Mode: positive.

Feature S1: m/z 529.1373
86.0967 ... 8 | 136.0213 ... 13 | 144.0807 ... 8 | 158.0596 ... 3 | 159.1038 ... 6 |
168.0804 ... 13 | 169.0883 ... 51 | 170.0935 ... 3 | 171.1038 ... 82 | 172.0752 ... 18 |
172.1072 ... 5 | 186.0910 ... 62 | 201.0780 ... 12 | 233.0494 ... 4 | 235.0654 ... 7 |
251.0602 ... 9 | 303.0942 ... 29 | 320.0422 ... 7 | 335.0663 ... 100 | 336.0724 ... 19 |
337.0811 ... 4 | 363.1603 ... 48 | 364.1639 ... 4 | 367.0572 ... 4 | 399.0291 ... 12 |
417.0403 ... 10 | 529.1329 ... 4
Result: Small ions: 144.0807 C10H10N+, 86.0967 C5H12N+. No formula scored well. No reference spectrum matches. Eluted at 788 s.

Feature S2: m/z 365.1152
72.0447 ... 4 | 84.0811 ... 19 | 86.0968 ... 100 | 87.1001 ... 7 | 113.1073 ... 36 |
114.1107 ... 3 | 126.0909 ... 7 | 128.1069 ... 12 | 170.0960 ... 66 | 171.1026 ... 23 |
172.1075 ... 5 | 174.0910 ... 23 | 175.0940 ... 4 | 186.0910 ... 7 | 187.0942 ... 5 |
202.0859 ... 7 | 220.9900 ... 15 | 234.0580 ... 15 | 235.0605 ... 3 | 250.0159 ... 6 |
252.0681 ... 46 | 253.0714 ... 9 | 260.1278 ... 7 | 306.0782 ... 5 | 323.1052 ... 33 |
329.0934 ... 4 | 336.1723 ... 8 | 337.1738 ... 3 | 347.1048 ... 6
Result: Reads as metal adduct ion. Eluted at 802 s.

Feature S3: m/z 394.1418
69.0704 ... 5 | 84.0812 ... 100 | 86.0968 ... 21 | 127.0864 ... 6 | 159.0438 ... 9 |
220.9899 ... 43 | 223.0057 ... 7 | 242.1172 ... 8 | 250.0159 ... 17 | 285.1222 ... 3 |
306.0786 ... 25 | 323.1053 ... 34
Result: Best ion formula, uncertain: C18H24N3O5S+. Eluted at 826 s.
Ranked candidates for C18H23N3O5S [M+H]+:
  CCNC(=O)NCCCCCNS(=O)(=O)C1=CC(=O)c2ccccc2C1=O (in silico) (0.10)
  none of these (0.90)
Annotated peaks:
  69.0704 = C5H9+
  84.0812 = C5H10N+
  86.0968 = C5H12N+
  127.0864 = C6H11N2O+
  159.0438 = C10H7O2+
  223.0057 = C10H7O4S+
  250.0159 = C11H8NO4S+
  306.0786 = C15H16NO4S+ (C3H8N2O lost)
  323.1053 = C15H19N2O4S+ (C3H5NO lost)

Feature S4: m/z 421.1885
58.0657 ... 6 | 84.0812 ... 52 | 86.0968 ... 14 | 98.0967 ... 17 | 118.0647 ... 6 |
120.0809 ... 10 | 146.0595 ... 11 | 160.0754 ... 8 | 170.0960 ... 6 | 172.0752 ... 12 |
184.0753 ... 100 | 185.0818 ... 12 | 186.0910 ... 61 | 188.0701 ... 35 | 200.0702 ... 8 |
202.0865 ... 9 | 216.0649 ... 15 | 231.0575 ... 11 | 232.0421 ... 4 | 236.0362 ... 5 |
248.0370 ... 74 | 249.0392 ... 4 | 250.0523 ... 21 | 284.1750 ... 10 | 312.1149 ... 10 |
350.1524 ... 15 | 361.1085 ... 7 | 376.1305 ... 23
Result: Small ions: 170.0960 C12H12N+, 120.0809 C8H10N+, 118.0647 C8H8N+, 98.0967 C6H12N+, 86.0968 C5H12N+, 84.0812 C5H10N+. Ranked ion formulas (unconfirmed): C20H29N4O4S+ (95% of fragment height). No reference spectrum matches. Eluted at 832 s.

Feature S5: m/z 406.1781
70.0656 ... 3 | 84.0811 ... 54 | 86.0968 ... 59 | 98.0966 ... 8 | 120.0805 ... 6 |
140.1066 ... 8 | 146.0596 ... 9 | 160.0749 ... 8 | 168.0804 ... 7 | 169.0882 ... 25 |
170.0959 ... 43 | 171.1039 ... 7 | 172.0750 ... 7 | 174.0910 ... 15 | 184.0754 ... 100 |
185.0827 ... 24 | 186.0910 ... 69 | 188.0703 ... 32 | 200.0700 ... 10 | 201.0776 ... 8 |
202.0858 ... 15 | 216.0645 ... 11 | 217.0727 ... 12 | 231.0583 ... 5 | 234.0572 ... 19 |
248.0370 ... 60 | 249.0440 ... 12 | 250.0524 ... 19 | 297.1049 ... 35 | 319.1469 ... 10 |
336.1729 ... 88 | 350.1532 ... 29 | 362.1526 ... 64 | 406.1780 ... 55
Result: Ranked ion formulas (unconfirmed): C20H28N3O4S+ (97% of fragment height). The first would be C20H27N3O4S as [M+H]+. Under C20H28N3O4S+: peaks explained: 362.1526 C18H24N3O3S+, 350.1532 C17H24N3O3S+, 336.1729 C17H26N3O2S+, 319.1469 C17H23N2O2S+, 297.1049 C17H17N2OS+, 250.0524 C12H12NO3S+, 248.0370 C12H10NO3S+, 234.0572 C12H12NO2S+, 231.0583 C12H11N2OS+, 216.0645 C12H10NO3+, 202.0858 C12H12NO2+, 188.0703 C11H10NO2+, 186.0910 C12H12NO+, 174.0910 C11H12NO+, 172.0750 C11H10NO+, 170.0959 C12H12N+, 160.0749 C10H10NO+, 146.0596 C9H8NO+, 140.1066 C8H14NO+, 120.0805 C8H10N+, 98.0966 C6H12N+, 86.0968 C5H12N+, 84.0811 C5H10N+. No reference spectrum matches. Eluted at 853 s.

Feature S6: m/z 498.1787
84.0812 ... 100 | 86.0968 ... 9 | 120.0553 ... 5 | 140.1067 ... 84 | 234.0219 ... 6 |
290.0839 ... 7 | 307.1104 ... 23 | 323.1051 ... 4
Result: Small ions: 140.1067 C8H14NO+, 86.0968 C5H12N+, 84.0812 C5H10N+. No formula scored well. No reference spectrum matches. Eluted at 855 s.

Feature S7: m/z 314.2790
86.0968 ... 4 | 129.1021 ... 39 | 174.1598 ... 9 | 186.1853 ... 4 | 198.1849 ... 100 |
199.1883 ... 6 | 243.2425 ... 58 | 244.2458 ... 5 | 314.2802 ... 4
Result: Ranked ion formulas (unconfirmed): C17H36N3O2+ (83% of fragment height). The first would be C17H35N3O2 as [M+H]+. Under C17H36N3O2+: fragment formulas: 243.2425 C14H31N2O+, 198.1849 C12H24NO+, 174.1598 C8H20N3O+, 129.1021 C6H13N2O+, 86.0968 C5H12N+. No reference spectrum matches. Eluted at 907 s.

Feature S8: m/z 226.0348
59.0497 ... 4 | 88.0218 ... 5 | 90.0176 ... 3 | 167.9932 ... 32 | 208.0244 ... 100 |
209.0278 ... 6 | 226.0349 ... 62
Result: Tentatively 1-(1,3-benzothiazol-2-ylsulfanyl)propan-2-ol, CC(O)CSc1nc2ccccc2s1 or a related isomer (C10H11NOS2, [M+H]+). Likely class: Benzothiazoles. Eluted at 908 s.
Ranked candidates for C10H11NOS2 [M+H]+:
  1-(1,3-benzothiazol-2-ylsulfanyl)propan-2-ol, CC(O)CSc1nc2ccccc2s1 (0.31)
  3-(1,3-benzothiazol-2-ylsulfanyl)propan-1-ol, OCCCSc1nc2ccccc2s1 (0.06)
  none of these (0.63)
Annotated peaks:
  59.0497 = C3H7O+
  88.0218 = C3H6NS+
  167.9932 = C7H6NS2+ (C3H6O lost)
  208.0244 = C10H10NS2+ (H2O lost)
  226.0349 = C10H12NOS2+ (precursor)

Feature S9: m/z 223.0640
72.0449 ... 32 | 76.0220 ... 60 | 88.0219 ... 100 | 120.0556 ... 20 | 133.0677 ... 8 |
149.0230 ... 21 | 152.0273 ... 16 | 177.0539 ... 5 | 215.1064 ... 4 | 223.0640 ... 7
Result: Best ion formula, uncertain: C9H11N4OS+. Eluted at 917 s.
Ranked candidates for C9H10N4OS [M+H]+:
  CN(C)C(=S)On1nnc2ccccc21 (in silico) (0.16)
  none of these (0.84)
Annotated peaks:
  72.0449 = C3H6NO+
  76.0220 = C2H6NS+
  88.0219 = C3H6NS+
  120.0556 = C6H6N3+
  152.0273 = C6H6N3S+ (C3H5NO lost)
  223.0640 = C9H11N4OS+ (precursor)

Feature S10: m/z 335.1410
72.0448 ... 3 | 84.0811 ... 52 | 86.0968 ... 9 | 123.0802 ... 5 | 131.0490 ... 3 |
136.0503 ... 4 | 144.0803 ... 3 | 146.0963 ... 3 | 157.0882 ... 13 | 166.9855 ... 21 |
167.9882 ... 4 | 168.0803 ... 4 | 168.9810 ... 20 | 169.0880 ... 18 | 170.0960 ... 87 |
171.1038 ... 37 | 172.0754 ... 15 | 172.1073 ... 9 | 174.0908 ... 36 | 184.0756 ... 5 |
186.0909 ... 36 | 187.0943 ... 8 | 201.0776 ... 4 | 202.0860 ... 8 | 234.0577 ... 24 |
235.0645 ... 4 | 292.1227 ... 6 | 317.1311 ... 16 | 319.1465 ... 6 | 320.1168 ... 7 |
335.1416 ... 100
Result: Tentatively 1-[5-(dimethylamino)naphthalen-1-yl]sulfonylpiperidin-3-ol, CN(C)c1cccc2c(S(=O)(=O)N3CCCC(O)C3)cccc12 or a related isomer (C17H22N2O3S, [M+H]+). Likely class: Naphthalenes. Eluted at 917 s.
Ranked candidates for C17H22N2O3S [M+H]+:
  1-[5-(dimethylamino)naphthalen-1-yl]sulfonylpiperidin-3-ol, CN(C)c1cccc2c(S(=O)(=O)N3CCCC(O)C3)cccc12 (0.41)
  1-[5-(dimethylamino)naphthalen-1-yl]sulfonylpiperidin-4-ol, CN(C)c1cccc2c(S(=O)(=O)N3CCC(O)CC3)cccc12 (0.17)
  CN(C)c1cccc2c(S(=O)(=O)N3CCCC3CO)cccc12 (0.04)
  none of these (0.38)
Annotated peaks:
  84.0811 = C5H10N+
  86.0968 = C5H12N+
  123.0802 = C8H11O+
  157.0882 = C11H11N+•
  168.0803 = C12H10N+
  169.0880 = C12H11N+•
  170.0960 = C12H12N+
  171.1038 = C12H13N+•
  172.0754 = C11H10NO+
  174.0908 = C11H12NO+
  184.0756 = C12H10NO+
  186.0909 = C12H12NO+
  202.0860 = C12H12NO2+
  234.0577 = C12H12NO2S+
  317.1311 = C17H21N2O2S+ (H2O lost)
  335.1416 = C17H23N2O3S+ (precursor)

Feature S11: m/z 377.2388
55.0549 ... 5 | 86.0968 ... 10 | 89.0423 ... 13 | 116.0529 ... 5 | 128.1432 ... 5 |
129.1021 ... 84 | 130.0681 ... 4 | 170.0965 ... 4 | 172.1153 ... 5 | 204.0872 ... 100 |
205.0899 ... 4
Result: Small ions: 129.1021 C6H13N2O+, 128.1432 C8H18N+, 86.0968 C5H12N+. No formula scored well. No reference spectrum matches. Eluted at 1046 s.

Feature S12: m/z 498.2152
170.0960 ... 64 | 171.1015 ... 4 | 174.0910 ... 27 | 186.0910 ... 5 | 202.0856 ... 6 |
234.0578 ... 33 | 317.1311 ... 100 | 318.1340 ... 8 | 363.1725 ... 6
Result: Small ions: 170.0960 C12H12N+. No formula scored well. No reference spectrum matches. Eluted at 1066 s.

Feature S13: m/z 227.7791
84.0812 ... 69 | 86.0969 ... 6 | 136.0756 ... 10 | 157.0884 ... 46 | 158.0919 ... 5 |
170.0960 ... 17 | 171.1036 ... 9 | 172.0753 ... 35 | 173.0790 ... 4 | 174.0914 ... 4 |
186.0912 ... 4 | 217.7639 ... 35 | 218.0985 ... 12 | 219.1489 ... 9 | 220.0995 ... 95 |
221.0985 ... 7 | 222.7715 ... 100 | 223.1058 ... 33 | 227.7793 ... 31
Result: No formula scored well. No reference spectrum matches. Eluted at 1218 s.

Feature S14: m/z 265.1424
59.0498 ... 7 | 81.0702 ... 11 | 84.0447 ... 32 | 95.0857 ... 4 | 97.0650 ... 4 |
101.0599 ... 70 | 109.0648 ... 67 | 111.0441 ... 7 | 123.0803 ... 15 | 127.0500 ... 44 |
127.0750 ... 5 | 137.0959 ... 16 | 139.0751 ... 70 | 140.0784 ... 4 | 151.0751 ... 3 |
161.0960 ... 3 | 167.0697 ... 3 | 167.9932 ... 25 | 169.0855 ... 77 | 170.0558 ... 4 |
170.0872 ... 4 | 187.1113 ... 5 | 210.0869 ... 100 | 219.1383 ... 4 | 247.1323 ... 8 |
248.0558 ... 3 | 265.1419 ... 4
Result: Likely formula C15H20O4 ([M+H]+, ion C15H21O4+). Eluted at 1267 s.
Ranked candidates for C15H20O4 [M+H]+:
  CC1=CC(=O)C2C(C1)OC1(C=CC(C)(C)O1)C2(C)O (0.05)
  4-methoxy-3,5-dimethyl-5-(3-oxoocta-4,6-dienyl)furan-2-one, CC=CC=CC(=O)CCC1(C)OC(=O)C(C)=C1OC (0.04)
  CC1=CC(=O)OC(C23OC2(C)CC(=O)CC3(C)C)C1 (0.03)
  none of these (0.88)
Annotated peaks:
  59.0498 = C3H7O+
  81.0702 = C6H9+
  97.0650 = C6H9O+
  101.0599 = C5H9O2+
  109.0648 = C7H9O+
  111.0441 = C6H7O2+
  123.0803 = C8H11O+
  127.0750 = C7H11O2+
  137.0959 = C9H13O+
  139.0751 = C8H11O2+
  169.0855 = C9H13O3+ (C6H8O lost)
  187.1113 = C13H15O+ (C2H6O3 lost)
  247.1323 = C15H19O3+ (H2O lost)
  265.1419 = C15H21O4+ (precursor)

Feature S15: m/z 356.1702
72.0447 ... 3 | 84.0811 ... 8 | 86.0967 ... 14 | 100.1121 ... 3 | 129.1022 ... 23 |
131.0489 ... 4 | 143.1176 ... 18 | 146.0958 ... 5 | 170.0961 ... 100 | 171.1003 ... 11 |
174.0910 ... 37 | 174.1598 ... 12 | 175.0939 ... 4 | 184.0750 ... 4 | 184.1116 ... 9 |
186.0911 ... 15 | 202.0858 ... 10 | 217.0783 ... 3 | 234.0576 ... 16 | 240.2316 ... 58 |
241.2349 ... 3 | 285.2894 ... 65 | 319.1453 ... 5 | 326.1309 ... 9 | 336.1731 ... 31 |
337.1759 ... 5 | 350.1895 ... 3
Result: Small ions: 174.1598 C8H20N3O+, 143.1176 C7H15N2O+, 129.1022 C6H13N2O+, 86.0967 C5H12N+, 84.0811 C5H10N+. No formula scored well. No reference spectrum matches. Eluted at 1299 s.

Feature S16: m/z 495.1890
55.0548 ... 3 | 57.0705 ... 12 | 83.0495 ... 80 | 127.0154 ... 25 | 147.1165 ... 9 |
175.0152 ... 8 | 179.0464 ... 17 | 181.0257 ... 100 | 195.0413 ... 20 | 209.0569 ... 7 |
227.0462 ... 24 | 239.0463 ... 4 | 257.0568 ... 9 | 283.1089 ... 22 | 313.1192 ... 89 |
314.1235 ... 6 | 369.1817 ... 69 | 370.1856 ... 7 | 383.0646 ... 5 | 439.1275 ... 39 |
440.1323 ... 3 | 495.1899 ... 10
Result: Precursor loses C4H8 to 439.1275. Small ions: 147.1165 C11H15+, 83.0495 C5H7O+. No formula scored well. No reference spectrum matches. Eluted at 1318 s.

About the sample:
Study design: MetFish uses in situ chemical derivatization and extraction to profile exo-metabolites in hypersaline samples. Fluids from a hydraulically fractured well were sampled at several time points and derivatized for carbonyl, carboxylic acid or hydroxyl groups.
Run type: blank
Method: carboxylic derivatization
Study: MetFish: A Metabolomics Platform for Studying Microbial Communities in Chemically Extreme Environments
